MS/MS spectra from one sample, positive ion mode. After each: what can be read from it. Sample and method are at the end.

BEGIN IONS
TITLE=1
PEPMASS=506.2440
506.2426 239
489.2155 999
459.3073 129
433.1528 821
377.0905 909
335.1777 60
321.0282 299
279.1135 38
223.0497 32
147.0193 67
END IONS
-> Likely formula C23H38O7P2 ([M+NH4]+, ion C23H42NO7P2+). Retention 2.1 min.
Peaks: m/z 321.0282 C11H15O7P2+ (C12H27N lost); m/z 335.1777 C19H28O3P+ (C4H14NO4P lost); m/z 377.0905 C15H23O7P2+ (C8H19N lost); m/z 433.1528 C19H31O7P2+ (C4H11N lost); m/z 489.2155 C23H39O7P2+ (NH3 lost); m/z 506.2426 C23H42NO7P2+ precursor
Candidates for C23H38O7P2 [M+NH4]+, with the chance of each: CC(C)(C)c1cc(C(C)(C)C)c(OP2OCC3(CO2)COP(=O)(O)OC3)c(C(C)(C)C)c1 (in silico) 0.18; none of these 0.82

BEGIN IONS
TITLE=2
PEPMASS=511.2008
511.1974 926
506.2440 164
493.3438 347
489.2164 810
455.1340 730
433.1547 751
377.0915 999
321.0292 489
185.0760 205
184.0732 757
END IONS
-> Neutral losses: C6H6 to 433.1547. No confident formula. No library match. Retention 2.1 min.

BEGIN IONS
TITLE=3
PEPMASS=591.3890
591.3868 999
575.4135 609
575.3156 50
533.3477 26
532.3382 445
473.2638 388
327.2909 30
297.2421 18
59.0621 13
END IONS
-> Best ion formula, uncertain: C29H60KO9+. Another ion of the same compound would help confirm this. Retention 1.9 min.

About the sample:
Sample origin: Mus musculus
Genotype: Abca1/Abcg1 double knockout, cone specific
Material: retinal tissue
Time: 1 year old
Title: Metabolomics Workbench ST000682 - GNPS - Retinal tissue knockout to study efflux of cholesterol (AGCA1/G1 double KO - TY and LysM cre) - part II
